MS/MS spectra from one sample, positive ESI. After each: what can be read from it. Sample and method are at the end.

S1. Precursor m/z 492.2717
33-100%: 179.143 [C12H19O+]	351.253 | 8-33%: 67.055 [C5H7+]	71.086 [C5H11+]	79.055 [C6H7+]	81.070 [C6H9+]	93.070 [C7H9+]	95.086 [C7H11+]	99.081 [C6H11O+]	277.216 [C18H29O2+]
What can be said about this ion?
Ion formula probably C23H43NO8P+. Energy setting: 27.5.

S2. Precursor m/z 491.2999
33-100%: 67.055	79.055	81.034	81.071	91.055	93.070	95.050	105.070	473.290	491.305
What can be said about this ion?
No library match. No formula scored well. Mass differences fit H2O to 473.290. Fragments with one fitting formula: 105.070 C8H9+, 95.050 C6H7O+, 93.070 C7H9+, 91.055 C7H7+, 81.071 C6H9+, 81.034 C5H5O+, 79.055 C6H7+. Commonly read as 91.055 (benzyl or tropylium), though other structures fit. Energy setting: 27.5.

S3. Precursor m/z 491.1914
33-100%: 137.060 [C8H9O2+]	163.075 [C10H11O2+]	265.086 [C17H13O3+]	279.102 [C18H15O3+]	297.112 [C18H17O4+]	311.128 [C19H19O4+]	341.138 [C20H21O5+] | 8-33%: 161.060 [C10H9O2+]	219.081 [C16H11O+]	299.128 [C18H19O4+]
What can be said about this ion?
Likely formula C25H30O10 ([M+H]+, ion C25H31O10+). Energy setting: 27.5.

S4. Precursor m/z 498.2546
33-100%: 301.165 [C15H25O6+] | 8-33%: 55.055 [C4H7+]	57.034 [C3H5O+]	67.055 [C5H7+]	81.034 [C5H5O+]	91.055 [C7H7+]	125.096 [C8H13O+]	129.055 [C6H9O3+]	157.086 [C8H13O3+]	227.128 [C12H19O4+]
Identity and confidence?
Likely formula C21H36O12 ([M+NH4]+, ion C21H40NO12+). Energy setting: 27.5.

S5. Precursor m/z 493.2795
33-100%: 55.055 [C4H7+]	67.055 [C5H7+]	79.055 [C6H7+]	81.034 [C5H5O+]	81.071 [C6H9+]	91.055 [C7H7+]	93.070 [C7H9+]	193.122 [C12H17O2+]	211.133 [C12H19O3+]	493.280 [C27H41O8+ (precursor)]
Best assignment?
Ion formula probably C27H41O8+. Energy setting: 27.5.

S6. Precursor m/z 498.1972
33-100%: 135.044 [C8H7O2+]	154.086 [C8H12NO2+]	165.055 [C9H9O3+]	304.118 [C16H18NO5+]	336.144 [C17H22NO6+] | 8-33%: 85.029 [C4H5O2+]	95.050 [C6H7O+]	108.081 [C7H10N+]	163.039 [C9H7O3+]	163.076 [C10H11O2+]
Best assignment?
Likely formula C23H31NO11 ([M+H]+, ion C23H32NO11+). Energy setting: 27.5.

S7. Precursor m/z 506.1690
33-100%: 73.011 [C3H5S+]	85.029 [C4H5O2+]	106.065 [C7H8N+]	124.039 [C6H6NO2+]	165.055 [C9H9O3+]	224.074 [C11H14NO2S+]	294.079	326.105	344.116 | 8-33%: 258.080 [C11H16NO4S+]
Identity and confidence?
Ion formula probably C21H32NO11S+. Energy setting: 27.5.

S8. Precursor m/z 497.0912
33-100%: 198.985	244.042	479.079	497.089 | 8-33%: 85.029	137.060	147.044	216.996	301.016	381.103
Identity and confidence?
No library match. No formula scored well. Fragments with one fitting formula: 85.029 C4H5O2+. Energy setting: 27.5.

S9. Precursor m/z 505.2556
33-100%: 333.242 [C21H33O3+] | 8-33%: 67.055 [C5H7+]	81.071 [C6H9+]	91.055 [C7H7+]	93.070 [C7H9+]	95.086 [C7H11+]	98.985 [H4O4P+]	105.070 [C8H9+]	119.086 [C9H11+]	241.195 [C18H25+]
What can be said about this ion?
Probably LPG 18:4, C24H41O9P, as [M+H]+. Energy setting: 27.5.

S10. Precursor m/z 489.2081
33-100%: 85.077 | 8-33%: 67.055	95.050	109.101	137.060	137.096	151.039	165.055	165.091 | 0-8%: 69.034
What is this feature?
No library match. Formula candidates: C21H33N2O11+ 0.42. Fragments with one fitting formula: 137.096 C9H13O+, 109.101 C8H13+, 95.050 C6H7O+, 85.077 C4H9N2+. Energy setting: 27.5.

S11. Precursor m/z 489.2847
33-100%: 67.055 [C5H7+]	79.055 [C6H7+]	81.071 [C6H9+]	91.055 [C7H7+]	93.070 [C7H9+]	95.086 [C7H11+]	105.070 [C8H9+]	147.044 [C9H7O2+]	147.117 [C11H15+]	489.284 [C28H41O7+ (precursor)]
Annotation?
Ion formula probably C28H41O7+. Energy setting: 27.5.

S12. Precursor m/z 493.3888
33-100%: 57.071 [C4H9+]	67.055 [C5H7+]	79.055 [C6H7+]	81.071 [C6H9+]	93.070 [C7H9+]	95.086 [C7H11+]	135.117 [C10H15+]	493.388 [C30H53O5+ (precursor)] | 8-33%: 71.086 [C5H11+]	107.086 [C8H11+]
What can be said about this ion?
Ion formula probably C30H53O5+. Energy setting: 27.5.

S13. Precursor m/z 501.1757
33-100%: 167.070 [C9H11O3+]	351.123 [C21H19O5+] | 8-33%: 123.044 [C7H7O2+]	199.075 [C13H11O2+]	231.080 [C17H11O+]	259.075 [C18H11O2+]	276.077	290.094	291.101	319.096
Which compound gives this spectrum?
Ion formula probably C26H29O10+. Energy setting: 27.5.

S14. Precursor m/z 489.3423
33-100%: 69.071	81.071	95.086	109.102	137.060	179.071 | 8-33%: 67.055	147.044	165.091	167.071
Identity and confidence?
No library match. No formula scored well. Fragments with one fitting formula: 109.102 C8H13+, 95.086 C7H11+. Energy setting: 27.5.

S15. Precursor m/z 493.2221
33-100%: 137.060 [C8H9O2+] | 8-33%: 103.055 [C8H7+]	122.036	131.049 [C9H7O+]	151.075 [C9H11O2+]	161.060 [C10H9O2+]	163.075 [C10H11O2+] | 0-8%: 91.055 [C7H7+]	287.128 [C17H19O4+]	343.154 [C20H23O5+]
Best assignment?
Ion formula probably C29H33O7+. Energy setting: 27.5.

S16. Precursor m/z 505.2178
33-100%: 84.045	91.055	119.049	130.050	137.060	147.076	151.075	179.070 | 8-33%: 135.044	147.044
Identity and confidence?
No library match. Formula candidates: C25H33N2O9+ 0.70. Under C25H33N2O9+: fragments: 179.070 C10H11O3+, 151.075 C9H11O2+, 147.076 C5H11N2O3+, 147.044 C9H7O2+, 137.060 C8H9O2+, 135.044 C8H7O2+, 130.050 C5H8NO3+, 119.049 C8H7O+, 91.055 C7H7+, 84.045 C4H6NO+. Energy setting: 27.5.

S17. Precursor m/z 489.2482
33-100%: 67.055 [C5H7+]	79.055 [C6H7+]	81.071 [C6H9+]	91.055 [C7H7+]	93.071 [C7H9+]	95.050 [C6H7O+]	291.195 | 8-33%: 55.055 [C4H7+]	105.070 [C8H9+]	119.086 [C9H11+]
Which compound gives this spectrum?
Ion formula probably C27H37O8+. Energy setting: 27.5.

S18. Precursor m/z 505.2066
33-100%: 313.107	359.149 [C20H23O6+] | 8-33%: 71.050 [C4H7O+]	85.029 [C4H5O2+]	137.060 [C8H9O2+]	167.071 [C9H11O3+]	181.050 [C9H9O4+]	313.143 [C19H21O4+]	327.122	341.137
What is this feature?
Likely formula C26H32O10 ([M+H]+, ion C26H33O10+). Likely class: 2-arylbenzofuran flavonoids. Energy setting: 27.5.

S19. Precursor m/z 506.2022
33-100%: 228.102 [C14H14NO2+]	274.107 [C15H16NO4+]	344.149 [C19H22NO5+] | 8-33%: 105.070 [C8H9+]	132.081 [C9H10N+]	298.144 [C18H20NO3+]	326.139 [C19H20NO4+] | 0-8%: 91.055	109.029 [C6H5O2+]	280.133 [C18H18NO2+]
Identity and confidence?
[M+H]+ of C25H31NO10; a weak lead is C=CC1C(OC2OC(CO)C(O)C(O)C2O)OC=C2C(=O)N(C(Cc3ccccc3)C(=O)O)CCC21 or something close to it. Energy setting: 27.5.
Candidates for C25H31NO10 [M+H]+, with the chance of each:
C=CC1C(OC2OC(CO)C(O)C(O)C2O)OC=C2C(=O)N(C(Cc3ccccc3)C(=O)O)CCC21, p=0.65
C=CC1C2CCOC(=O)C2=CN(C(Cc2ccccc2)C(=O)O)C1OC1OC(CO)C(O)C(O)C1O (in silico), p=0.03
other, p=0.32

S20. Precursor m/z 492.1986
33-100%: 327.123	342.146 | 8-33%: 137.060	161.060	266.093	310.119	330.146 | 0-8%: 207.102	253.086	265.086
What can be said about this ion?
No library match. Formula candidates: C24H34N3O4S2+ 0.08. Mass differences fit C6H10O5 to 330.146. Energy setting: 27.5.

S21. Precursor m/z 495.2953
33-100%: 67.055 [C5H7+]	81.034 [C5H5O+]	81.071 [C6H9+]	85.029 [C4H5O2+]	91.055 [C7H7+]	95.050 [C6H7O+]	105.070 [C8H9+]	193.122 [C12H17O2+]	211.133 [C12H19O3+]	495.295 [C27H43O8+ (precursor)]
What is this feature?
Ion formula probably C27H43O8+. Energy setting: 27.5.

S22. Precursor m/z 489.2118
33-100%: 109.102 [C8H13+]	137.060 [C8H9O2+]	137.096 [C9H13O+]	163.039 [C9H7O3+]	165.091 [C10H13O2+]	177.091 [C11H13O2+] | 8-33%: 67.055 [C5H7+]	85.029 [C4H5O2+]	151.075 [C9H11O2+]	175.075 [C11H11O2+]
Best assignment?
Ion formula probably C26H33O9+. Energy setting: 27.5.

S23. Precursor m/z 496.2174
33-100%: 214.122 [C14H16NO+]	232.097 [C13H14NO3+]	284.128 [C17H18NO3+]	302.139 [C17H20NO4+]	316.154 [C18H22NO4+]	334.165 [C18H24NO5+] | 8-33%: 85.029 [C4H5O2+]	165.055 [C9H9O3+]	176.107 [C11H14NO+]	216.138 [C14H18NO+]
What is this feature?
[M+H]+ of C24H33NO10; a weak lead is C=CC1C(OC2OC(CO)C(O)C(O)C2O)OC=C(C(=O)OC)C1C=CC1=CN(CCO)CC=C1 or something close to it. Energy setting: 27.5.
Candidates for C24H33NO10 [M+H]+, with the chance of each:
C=CC1C(OC2OC(CO)C(O)C(O)C2O)OC=C(C(=O)OC)C1C=CC1=CN(CCO)CC=C1, p=0.55
other, p=0.45

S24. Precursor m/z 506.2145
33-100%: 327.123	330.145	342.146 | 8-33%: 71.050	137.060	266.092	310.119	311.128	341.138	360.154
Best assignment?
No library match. No formula scored well. Fragments with one fitting formula: 71.050 C4H7O+. Energy setting: 27.5.

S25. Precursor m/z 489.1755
33-100%: 137.060 [C8H9O2+]	165.091 [C10H13O2+]	167.070 [C9H11O3+]	321.113 [C20H17O4+] | 8-33%: 109.102 [C8H13+]	137.096 [C9H13O+]	307.096 [C19H15O4+]	327.120	339.122 [C20H19O5+]	489.180 [C25H29O10+ (precursor)]
Which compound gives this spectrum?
Ion formula probably C25H29O10+. Energy setting: 27.5.

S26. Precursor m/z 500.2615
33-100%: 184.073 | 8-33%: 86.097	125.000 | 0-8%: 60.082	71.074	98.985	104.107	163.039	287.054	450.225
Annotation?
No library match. Formula candidates: C21H43NO10P+ 0.54; C26H39NNaO7+ 0.40. Under C21H43NO10P+: assigned ions: 450.225 C20H37NO8P+, 184.073 C5H15NO4P+, 125.000 C2H6O4P+, 86.097 C5H12N+, 60.082 C3H10N+. Energy setting: 27.5.

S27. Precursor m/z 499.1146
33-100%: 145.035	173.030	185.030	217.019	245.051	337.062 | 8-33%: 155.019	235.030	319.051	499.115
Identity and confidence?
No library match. Formula candidates: C22H24N2NaO8S+ 0.11. Mass differences fit C6H10O5 to 337.062, C6H12O6 to 319.051. Energy setting: 27.5.

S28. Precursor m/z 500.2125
33-100%: 137.060 [C8H9O2+] | 0-8%: 85.029	94.042	122.036	138.063	181.065	241.085	273.112	285.112	303.122
What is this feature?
[M+NH4]+ of C23H30O11; a weak lead is COc1cc(C(CO)C(O)c2ccc(OC3OC(CO)C(O)C(O)C3O)c(OC)c2)ccc1O or something close to it. Energy setting: 27.5.
Candidates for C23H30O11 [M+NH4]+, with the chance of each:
Hovetrichoside A, COc1cc(C(CO)C(OC2OC(CO)C(O)C(O)C2O)c2ccc(O)c(OC)c2)ccc1O, p=0.12
COc1cc(C(CO)C(O)c2ccc(OC3OC(CO)C(O)C(O)C3O)c(OC)c2)ccc1O, p=0.11
other, p=0.77

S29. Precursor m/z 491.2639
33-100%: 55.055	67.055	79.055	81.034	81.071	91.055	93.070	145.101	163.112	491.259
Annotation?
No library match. No formula scored well. Fragments with one fitting formula: 163.112 C11H15O+, 145.101 C11H13+, 93.070 C7H9+, 91.055 C7H7+, 81.071 C6H9+, 81.034 C5H5O+. Commonly read as 91.055 (benzyl or tropylium), though other structures fit. Energy setting: 27.5.

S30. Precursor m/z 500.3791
33-100%: 71.086 [C5H11+]	89.060 [C4H9O2+]	133.086 [C6H13O3+] | 8-33%: 57.071 [C4H9+]	177.112 [C8H17O4+]	201.185 [C12H25O2+]	483.355 [C24H51O9+] | 0-8%: 73.065 [C4H9O+]	87.045 [C4H7O2+]	157.159 [C10H21O+]
Best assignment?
Tentatively CCCCCCCCOCCOCCOCCOCCOCCOCCOCCOCCO (C24H50O9, [M+NH4]+). Likely class: Organooxygen compounds. Energy setting: 27.5.
Candidates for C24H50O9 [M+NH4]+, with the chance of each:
CCCCCCCCOCCOCCOCCOCCOCCOCCOCCOCCO, p=0.65
other, p=0.35

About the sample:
Source given for the study: Lonicera japonica
Mass spectrometer: Q Exactive
Title: Reference metabolome of Lonicera japonica, several tissues, redundant spectra removed
